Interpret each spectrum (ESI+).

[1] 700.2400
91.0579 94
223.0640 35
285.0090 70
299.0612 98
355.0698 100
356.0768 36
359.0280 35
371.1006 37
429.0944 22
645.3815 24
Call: Reads as siloxane background ion. tR 7.2 min.

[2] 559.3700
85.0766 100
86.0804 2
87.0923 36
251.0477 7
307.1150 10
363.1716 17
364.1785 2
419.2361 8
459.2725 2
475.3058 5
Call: Small ions: 87.0923 C4H11N2+, 85.0766 C4H9N2+. Formula: undetermined. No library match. tR 6.3 min.

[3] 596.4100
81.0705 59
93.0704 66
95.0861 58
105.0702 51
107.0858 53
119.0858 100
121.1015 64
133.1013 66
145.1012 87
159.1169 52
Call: Ranked ion formulas (unconfirmed): C40H54NO3+ (100% of fragment height). The first would be C40H53NO3 as [M+H]+. Under C40H54NO3+: peaks explained: 159.1169 C12H15+, 145.1012 C11H13+, 133.1013 C10H13+, 121.1015 C9H13+, 119.0858 C9H11+, 107.0858 C8H11+, 105.0702 C8H9+, 95.0861 C7H11+, 93.0704 C7H9+, 81.0705 C6H9+. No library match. tR 6.2 min.

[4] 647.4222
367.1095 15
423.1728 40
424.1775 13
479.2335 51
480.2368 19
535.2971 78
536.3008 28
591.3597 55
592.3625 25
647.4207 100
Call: Mass differences fit C4H8 to 591.3597. Ranked ion formulas (unconfirmed): C30H63O14+ (60% of fragment height). The first would be C30H62O14 as [M+H]+. Under C30H63O14+: fragment formulas: 591.3597 C26H55O14+, 535.2971 C22H47O14+, 479.2335 C18H39O14+, 423.1728 C14H31O14+, 367.1095 C10H23O14+. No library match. tR 6.8 min.

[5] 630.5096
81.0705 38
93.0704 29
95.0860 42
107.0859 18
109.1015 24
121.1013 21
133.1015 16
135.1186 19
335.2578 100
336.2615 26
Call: Tentative composition C39H68NO5+. tR 6.8 min.
Assigned peaks: 335.2578: C21H35O3+; 133.1015: C10H13+; 121.1013: C9H13+; 109.1015: C8H13+; 107.0859: C8H11+; 95.0860: C7H11+; 93.0704: C7H9+; 81.0705: C6H9+

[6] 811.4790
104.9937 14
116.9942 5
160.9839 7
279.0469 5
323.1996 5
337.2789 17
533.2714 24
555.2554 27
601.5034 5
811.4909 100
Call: Formula: undetermined. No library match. tR 6.7 min.

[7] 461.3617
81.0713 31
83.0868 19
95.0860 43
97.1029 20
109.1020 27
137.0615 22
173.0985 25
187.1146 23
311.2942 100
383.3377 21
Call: Tentative composition C29H49O4+. tR 6.1 min.
Assigned peaks: 311.2942: C20H39O2+; 109.1020: C8H13+; 95.0860: C7H11+

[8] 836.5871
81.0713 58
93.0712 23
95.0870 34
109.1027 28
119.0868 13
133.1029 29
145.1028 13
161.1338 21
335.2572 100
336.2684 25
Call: Formula: undetermined. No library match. tR 6.3 min.

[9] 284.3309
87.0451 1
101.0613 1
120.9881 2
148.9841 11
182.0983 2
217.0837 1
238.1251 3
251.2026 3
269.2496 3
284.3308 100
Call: Tentative composition C19H42N+. A better scan would help confirm this. tR 6.6 min.

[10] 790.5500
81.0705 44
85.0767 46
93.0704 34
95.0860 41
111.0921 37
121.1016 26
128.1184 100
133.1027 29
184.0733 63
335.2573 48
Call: Small ions: 128.1184 C6H14N3+, 121.1016 C9H13+, 111.0921 C6H11N2+, 95.0860 C7H11+, 93.0704 C7H9+, 85.0767 C4H9N2+, 81.0705 C6H9+. Formula: undetermined. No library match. tR 6.1 min.

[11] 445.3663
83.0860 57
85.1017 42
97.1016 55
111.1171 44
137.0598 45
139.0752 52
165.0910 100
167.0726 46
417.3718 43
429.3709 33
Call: Tentative composition C29H49O3+. A better scan would help confirm this. tR 7.1 min.
Assigned peaks: 417.3718: C28H49O2+ loss of CO; 165.0910: C10H13O2+; 139.0752: C8H11O2+; 137.0598: C8H9O2+; 111.1171: C8H15+; 97.1016: C7H13+; 85.1017: C6H13+; 83.0860: C6H11+

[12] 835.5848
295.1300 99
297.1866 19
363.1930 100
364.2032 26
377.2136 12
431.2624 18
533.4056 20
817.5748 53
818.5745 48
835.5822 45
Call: Mass differences fit H2O to 817.5748. Formula: undetermined. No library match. tR 7.3 min.

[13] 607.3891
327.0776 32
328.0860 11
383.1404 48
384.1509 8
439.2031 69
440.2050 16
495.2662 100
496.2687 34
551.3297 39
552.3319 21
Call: C38H56O4P+; most likely C38H55O4P as [M+H]+. No structure assigned. tR 7.0 min.
Possible structures for C38H55O4P [M+H]+ (probability): 0.20 CC(C)(C)c1ccc(OP(=O)(Oc2ccc(C(C)(C)C)cc2C(C)(C)C)Oc2ccc(C(C)(C)C)cc2C(C)(C)C)cc1 (in silico); 0.80 none of these
Assigned peaks: 551.3297: C34H48O4P+ loss of C4H8; 495.2662: C30H40O4P+; 439.2031: C26H32O4P+; 383.1404: C22H24O4P+; 328.0860: C18H17O4P+•; 327.0776: C18H16O4P+

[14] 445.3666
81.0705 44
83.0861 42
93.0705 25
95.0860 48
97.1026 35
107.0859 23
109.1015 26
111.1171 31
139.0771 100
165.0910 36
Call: The ion is C29H49O3+. tR 6.3 min.
Possible structures for C29H48O3 [M+H]+ (probability): 0.08 Cc1c(C)c2c(c(C=O)c1O)CCC(C)(CCCC(C)CCCC(C)CCCC(C)C)O2; 0.04 CC(=CCC1=C(C)C(=O)C2(C)OC2(C)C1=O)CCCC(C)CCCC(C)CCCC(C)C; 0.88 none of these
Assigned peaks: 165.0910: C10H13O2+; 111.1171: C8H15+; 109.1015: C8H13+; 107.0859: C8H11+; 95.0860: C7H11+; 93.0705: C7H9+; 83.0861: C6H11+; 81.0705: C6H9+

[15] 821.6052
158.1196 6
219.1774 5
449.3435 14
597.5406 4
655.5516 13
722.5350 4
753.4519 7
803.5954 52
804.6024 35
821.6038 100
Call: Mass differences fit H2O to 803.5954. Formula: undetermined. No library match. tR 7.1 min.

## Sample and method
Organism or sample type: Zea mays
Mass spectrometer: Q-Exactive
Study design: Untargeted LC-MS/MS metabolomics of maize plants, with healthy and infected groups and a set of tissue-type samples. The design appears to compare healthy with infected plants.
Health: healthy
Method: Q-Exactive LC-MS/MS
Data set: 3D-Maize I
